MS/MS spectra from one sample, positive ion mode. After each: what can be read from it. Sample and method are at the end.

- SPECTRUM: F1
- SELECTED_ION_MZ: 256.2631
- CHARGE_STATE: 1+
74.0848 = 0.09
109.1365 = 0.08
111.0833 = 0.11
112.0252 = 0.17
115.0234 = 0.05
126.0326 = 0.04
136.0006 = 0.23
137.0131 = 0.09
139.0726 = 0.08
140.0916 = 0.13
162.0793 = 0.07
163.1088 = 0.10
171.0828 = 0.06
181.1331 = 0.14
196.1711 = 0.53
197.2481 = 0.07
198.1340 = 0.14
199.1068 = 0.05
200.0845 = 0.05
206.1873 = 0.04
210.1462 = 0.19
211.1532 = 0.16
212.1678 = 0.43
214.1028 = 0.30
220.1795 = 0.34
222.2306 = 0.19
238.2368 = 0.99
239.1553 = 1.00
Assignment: Best ion formula, uncertain: C16H34NO+. Much of the strong signal is not assigned to this ion. Retention time: 4507 s.

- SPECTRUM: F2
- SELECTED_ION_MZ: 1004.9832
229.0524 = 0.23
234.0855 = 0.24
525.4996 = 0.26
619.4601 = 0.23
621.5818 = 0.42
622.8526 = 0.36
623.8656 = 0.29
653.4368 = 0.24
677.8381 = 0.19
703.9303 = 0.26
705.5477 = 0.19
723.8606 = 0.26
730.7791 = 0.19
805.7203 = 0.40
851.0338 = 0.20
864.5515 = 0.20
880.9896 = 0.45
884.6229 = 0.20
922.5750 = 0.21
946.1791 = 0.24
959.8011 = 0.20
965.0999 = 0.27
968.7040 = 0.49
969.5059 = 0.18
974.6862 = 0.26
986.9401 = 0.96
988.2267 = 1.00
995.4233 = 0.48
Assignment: Best ion formula, uncertain: C65H128NO5+. What was isolated is the M+2 isotope of that ion. Retention time: 4508 s.

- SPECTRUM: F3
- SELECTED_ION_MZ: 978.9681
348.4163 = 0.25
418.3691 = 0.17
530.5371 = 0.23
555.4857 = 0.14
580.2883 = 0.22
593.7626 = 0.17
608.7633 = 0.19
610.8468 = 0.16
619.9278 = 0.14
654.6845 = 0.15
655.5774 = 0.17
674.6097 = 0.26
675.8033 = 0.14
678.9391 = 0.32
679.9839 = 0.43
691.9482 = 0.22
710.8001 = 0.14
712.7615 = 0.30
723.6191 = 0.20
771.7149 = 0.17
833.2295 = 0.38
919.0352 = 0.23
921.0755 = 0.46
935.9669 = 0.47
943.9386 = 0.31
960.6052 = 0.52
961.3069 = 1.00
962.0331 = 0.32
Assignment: Best ion formula, uncertain: C63H126NO5+. What was isolated is the M+2 isotope of that ion. Retention time: 4511 s.

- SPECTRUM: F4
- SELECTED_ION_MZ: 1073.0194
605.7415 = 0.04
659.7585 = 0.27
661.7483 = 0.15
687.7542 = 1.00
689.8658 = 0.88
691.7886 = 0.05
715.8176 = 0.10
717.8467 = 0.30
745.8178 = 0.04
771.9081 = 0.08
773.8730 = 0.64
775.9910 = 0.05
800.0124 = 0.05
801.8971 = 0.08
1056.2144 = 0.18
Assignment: Best ion formula, uncertain: C69H134NO6+. Retention time: 4515 s.

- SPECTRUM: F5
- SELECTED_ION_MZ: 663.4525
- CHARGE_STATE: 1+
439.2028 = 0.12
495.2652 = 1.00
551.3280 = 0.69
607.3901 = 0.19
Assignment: [M+H]+ of C42H63O4P; best candidate, uncertain: Tris(2,4-di-tert-butylphenyl)phosphate, CC(C)(C)c1ccc(OP(=O)(Oc2ccc(C(C)(C)C)cc2C(C)(C)C)Oc2ccc(C(C)(C)C)cc2C(C)(C)C)c(C(C)(C)C)c1. Likely class: Organic phosphoric acids and derivatives. Estimated probability 0.54. Retention time: 4517 s.
Ranked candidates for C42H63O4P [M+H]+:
- Tris(2,4-di-tert-butylphenyl)phosphate, CC(C)(C)c1ccc(OP(=O)(Oc2ccc(C(C)(C)C)cc2C(C)(C)C)Oc2ccc(C(C)(C)C)cc2C(C)(C)C)c(C(C)(C)C)c1: 54%
- tris(3,5-ditert-butylphenyl) phosphate, CC(C)(C)c1cc(OP(=O)(Oc2cc(C(C)(C)C)cc(C(C)(C)C)c2)Oc2cc(C(C)(C)C)cc(C(C)(C)C)c2)cc(C(C)(C)C)c1: 4%
- not listed: 42%
Peak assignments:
- 607.3901 = C38H56O4P+
- 551.3280 = C34H48O4P+
- 495.2652 = C30H40O4P+
- 439.2028 = C26H32O4P+

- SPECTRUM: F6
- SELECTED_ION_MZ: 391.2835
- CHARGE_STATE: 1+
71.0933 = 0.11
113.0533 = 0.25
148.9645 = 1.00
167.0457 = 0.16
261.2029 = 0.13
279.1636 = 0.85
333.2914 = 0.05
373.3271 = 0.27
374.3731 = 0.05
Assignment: Best ion formula, uncertain: C24H39O4+. This scan alone may not settle the call. Much of the strong signal is not assigned to this ion. Retention time: 4528 s.

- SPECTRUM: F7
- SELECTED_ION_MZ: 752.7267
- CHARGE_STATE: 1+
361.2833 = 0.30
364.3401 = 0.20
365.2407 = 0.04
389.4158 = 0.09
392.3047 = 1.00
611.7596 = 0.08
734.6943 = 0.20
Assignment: Best ion formula, uncertain: C51H94NO2+. Retention time: 4531 s.

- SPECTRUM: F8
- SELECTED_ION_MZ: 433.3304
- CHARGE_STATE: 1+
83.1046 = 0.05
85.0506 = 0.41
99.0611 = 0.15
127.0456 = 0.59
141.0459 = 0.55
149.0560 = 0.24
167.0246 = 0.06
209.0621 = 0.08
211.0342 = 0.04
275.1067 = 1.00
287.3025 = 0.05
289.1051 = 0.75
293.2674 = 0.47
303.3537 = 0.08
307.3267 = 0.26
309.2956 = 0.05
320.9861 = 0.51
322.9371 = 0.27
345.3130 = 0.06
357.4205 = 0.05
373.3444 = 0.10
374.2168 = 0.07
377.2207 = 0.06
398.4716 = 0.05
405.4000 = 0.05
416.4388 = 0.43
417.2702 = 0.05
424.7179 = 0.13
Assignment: Best ion formula, uncertain: C27H45O4+. This scan alone may not settle the call. Much of the strong signal is not assigned to this ion. Retention time: 4532 s.

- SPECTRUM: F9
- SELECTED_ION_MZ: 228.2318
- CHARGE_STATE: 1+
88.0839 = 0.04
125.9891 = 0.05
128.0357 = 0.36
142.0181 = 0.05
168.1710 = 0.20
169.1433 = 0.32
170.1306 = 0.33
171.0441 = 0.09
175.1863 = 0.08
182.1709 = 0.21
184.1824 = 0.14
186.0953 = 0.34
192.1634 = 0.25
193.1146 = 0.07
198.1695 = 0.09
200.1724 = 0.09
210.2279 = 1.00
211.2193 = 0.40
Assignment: Best ion formula, uncertain: C14H30NO+. Much of the strong signal is not assigned to this ion. Retention time: 4533 s.

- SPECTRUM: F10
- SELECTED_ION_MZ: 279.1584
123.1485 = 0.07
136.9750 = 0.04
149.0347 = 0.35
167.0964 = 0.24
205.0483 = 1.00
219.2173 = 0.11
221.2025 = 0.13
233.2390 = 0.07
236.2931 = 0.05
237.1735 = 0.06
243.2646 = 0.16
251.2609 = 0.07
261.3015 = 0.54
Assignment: Composition C16H23O4+; not identified further. This scan alone may not settle the call. Much of the strong signal is not assigned to this ion. Retention time: 4535 s.

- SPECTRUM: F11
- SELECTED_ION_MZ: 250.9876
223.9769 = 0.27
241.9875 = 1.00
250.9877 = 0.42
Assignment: Reads as inorganic or metal-containing ion. Estimated probability 0.80. Retention time: 4540 s.

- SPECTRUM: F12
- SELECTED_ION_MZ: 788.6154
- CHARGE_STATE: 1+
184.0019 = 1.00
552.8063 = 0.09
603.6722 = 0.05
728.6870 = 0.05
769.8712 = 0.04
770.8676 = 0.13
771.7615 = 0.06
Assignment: Best ion formula, uncertain: C44H87NO8P+. Retention time: 4548 s.

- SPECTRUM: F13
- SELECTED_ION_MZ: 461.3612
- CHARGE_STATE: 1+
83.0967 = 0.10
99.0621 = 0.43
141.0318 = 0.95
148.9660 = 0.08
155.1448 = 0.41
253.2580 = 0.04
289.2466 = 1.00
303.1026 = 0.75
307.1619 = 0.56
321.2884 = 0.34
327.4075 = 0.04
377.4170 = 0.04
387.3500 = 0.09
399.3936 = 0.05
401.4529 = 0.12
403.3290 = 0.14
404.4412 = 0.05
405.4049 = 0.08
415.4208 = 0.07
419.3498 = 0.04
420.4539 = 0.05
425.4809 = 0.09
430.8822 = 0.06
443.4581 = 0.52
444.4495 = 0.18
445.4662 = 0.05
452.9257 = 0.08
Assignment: Best ion formula, uncertain: C29H49O4+. This scan alone may not settle the call. Much of the strong signal is not assigned to this ion. Retention time: 4556 s.

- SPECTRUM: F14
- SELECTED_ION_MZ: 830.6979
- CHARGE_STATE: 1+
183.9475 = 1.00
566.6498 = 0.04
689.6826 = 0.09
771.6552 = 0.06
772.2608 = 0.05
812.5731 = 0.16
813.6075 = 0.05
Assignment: Best ion formula, uncertain: C48H97NO7P+. This scan alone may not settle the call. Much of the strong signal is not assigned to this ion. Retention time: 4560 s.

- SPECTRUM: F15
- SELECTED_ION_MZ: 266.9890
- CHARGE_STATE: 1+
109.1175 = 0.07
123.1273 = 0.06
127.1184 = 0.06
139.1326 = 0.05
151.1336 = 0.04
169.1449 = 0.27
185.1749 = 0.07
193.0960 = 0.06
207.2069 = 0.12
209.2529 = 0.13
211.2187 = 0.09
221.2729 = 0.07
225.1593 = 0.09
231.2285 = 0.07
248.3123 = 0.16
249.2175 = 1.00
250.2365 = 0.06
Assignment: Reads as inorganic or metal-containing ion. This scan alone may not settle the call. Estimated probability 0.78. Retention time: 4566 s.

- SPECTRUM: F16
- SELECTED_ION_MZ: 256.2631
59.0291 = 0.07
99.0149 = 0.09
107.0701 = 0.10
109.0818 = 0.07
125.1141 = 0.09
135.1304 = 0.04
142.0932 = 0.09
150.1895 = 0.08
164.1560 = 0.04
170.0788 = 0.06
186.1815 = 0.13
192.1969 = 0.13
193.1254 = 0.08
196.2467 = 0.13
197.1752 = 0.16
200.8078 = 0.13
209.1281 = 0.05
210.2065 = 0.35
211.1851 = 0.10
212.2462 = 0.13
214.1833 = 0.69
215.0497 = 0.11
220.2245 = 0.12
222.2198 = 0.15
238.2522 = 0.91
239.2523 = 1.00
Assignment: Best ion formula, uncertain: C16H34NO+. Much of the strong signal is not assigned to this ion. Retention time: 4568 s.

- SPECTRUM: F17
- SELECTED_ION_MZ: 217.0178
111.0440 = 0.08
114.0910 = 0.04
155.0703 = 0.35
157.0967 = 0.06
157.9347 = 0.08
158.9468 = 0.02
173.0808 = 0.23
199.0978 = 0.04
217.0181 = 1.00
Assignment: Small ions: 111.0440 C6H7O2+. Retention time: 4568 s.

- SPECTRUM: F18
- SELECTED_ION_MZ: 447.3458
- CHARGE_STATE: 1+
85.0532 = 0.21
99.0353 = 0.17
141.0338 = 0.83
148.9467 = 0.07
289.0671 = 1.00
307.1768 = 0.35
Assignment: Best ion formula, uncertain: C28H47O4+. This scan alone may not settle the call. Much of the strong signal is not assigned to this ion. Retention time: 4571 s.

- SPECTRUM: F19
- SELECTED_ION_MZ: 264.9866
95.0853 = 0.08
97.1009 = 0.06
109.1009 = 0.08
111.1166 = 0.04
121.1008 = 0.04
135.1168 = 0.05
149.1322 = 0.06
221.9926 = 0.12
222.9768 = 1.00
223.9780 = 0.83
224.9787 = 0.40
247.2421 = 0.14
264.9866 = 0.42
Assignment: Precursor loses C2H2O to 222.9768. Retention time: 4575 s.

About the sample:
Organism: Homo sapiens
Instrument: LTQ Orbitrap Velos
This injection: material: Calu-3 2B4 cells; method: lipidomics, positive mode; treatment: MERS-CoV expressing RFP infection; time: 12 hours
Title: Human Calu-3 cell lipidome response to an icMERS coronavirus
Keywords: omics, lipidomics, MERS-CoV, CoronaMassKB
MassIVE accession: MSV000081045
